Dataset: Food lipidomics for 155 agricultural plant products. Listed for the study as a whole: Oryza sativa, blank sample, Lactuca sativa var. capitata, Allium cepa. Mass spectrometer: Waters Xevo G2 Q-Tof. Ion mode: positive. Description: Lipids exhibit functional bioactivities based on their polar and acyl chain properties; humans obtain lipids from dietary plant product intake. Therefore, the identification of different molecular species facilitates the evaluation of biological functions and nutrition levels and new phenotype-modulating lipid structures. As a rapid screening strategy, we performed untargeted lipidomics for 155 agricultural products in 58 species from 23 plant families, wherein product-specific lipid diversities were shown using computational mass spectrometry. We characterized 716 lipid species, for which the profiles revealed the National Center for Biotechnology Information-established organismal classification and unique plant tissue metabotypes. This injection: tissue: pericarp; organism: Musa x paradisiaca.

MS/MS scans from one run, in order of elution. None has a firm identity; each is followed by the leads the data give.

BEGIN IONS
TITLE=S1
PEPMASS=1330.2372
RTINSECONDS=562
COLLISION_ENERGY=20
409.3817 100 C30H49+
410.3860 26
665.6250 7
149.1310 7
191.1791 6 C14H23+
189.1631 6 C14H21+
177.1630 5 C13H21+
163.1497 5
217.1975 5
231.2118 5 C17H27+
203.1820 5
219.2124 5 C16H27+
205.1958 5 C15H25+
END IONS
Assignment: Ion formula probably C92H161O4+. Another ion of the same compound would help confirm this.

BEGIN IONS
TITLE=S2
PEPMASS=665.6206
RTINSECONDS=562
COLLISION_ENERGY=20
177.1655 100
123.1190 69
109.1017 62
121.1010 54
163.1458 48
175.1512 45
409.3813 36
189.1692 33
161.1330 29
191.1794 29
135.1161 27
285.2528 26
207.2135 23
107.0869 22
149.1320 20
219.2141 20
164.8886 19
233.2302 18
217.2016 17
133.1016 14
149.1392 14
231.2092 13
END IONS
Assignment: Ion formula probably C46H81O2+.

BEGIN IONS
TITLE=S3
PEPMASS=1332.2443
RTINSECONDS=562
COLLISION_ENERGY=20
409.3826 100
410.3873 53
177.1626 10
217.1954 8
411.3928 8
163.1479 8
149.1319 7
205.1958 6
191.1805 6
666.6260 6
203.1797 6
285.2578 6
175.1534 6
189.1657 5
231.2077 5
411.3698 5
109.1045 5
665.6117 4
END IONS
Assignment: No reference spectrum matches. Formula: undetermined. By mass alone: 163.1479 C12H19+, 149.1319 C11H17+.

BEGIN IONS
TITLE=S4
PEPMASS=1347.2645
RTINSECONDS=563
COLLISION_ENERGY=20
409.3828 100 C30H49+
410.3842 26
203.1791 8 C15H23+
177.1573 6
665.6119 6
205.1930 4
682.6331 4
189.1630 4 C14H21+
219.2097 4 C16H27+
END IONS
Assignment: Ion formula probably C92H164NO4+. Another ion of the same compound would help confirm this.

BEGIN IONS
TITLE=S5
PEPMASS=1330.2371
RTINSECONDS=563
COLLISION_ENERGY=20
409.3823 100 C30H49+
410.3845 28
665.6169 12
191.1843 9
149.1340 7
189.1644 7 C14H21+
410.3653 6
177.1643 6 C13H21+
285.2585 5 C21H33+
219.2073 5
666.6332 5
203.1793 5 C15H23+
163.1502 5
217.1948 4 C16H25+
205.1983 4
END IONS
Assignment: Ion formula probably C92H161O4+. Another ion of the same compound would help confirm this.

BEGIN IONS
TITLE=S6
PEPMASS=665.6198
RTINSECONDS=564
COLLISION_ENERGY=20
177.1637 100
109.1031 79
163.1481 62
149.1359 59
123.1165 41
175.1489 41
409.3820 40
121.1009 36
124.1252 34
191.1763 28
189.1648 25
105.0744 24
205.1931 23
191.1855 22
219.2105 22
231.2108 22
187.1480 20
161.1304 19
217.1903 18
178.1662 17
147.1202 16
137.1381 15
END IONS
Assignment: Ion formula probably C46H81O2+. A better scan would help confirm this.

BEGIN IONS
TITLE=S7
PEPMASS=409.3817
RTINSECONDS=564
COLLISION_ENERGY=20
107.0875 100
149.1324 92 C11H17+
109.1018 91 C8H13+
135.1187 75
121.1026 69
133.1022 60 C10H13+
123.1163 51 C9H15+
163.1480 44 C12H19+
189.1635 44 C14H21+
147.1171 41 C11H15+
161.1344 41
409.3845 40 precursor
175.1497 38
105.0703 33 C8H9+
119.0859 30 C9H11+
137.1284 22
177.1659 20
137.1389 20
203.1779 19
145.1000 18
173.1337 17 C13H17+
124.1234 13
END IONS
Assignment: Composition C30H49+; not identified further. Possibly formed in the source.

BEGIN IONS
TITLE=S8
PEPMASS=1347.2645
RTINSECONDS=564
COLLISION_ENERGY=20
409.3817 100 C30H49+
410.3869 21
665.6225 14
177.1681 6
219.2096 5 C16H27+
203.1814 4
205.1945 4 C15H25+
285.2613 4
END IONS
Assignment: Ion formula probably C92H164NO4+. Another ion of the same compound would help confirm this.
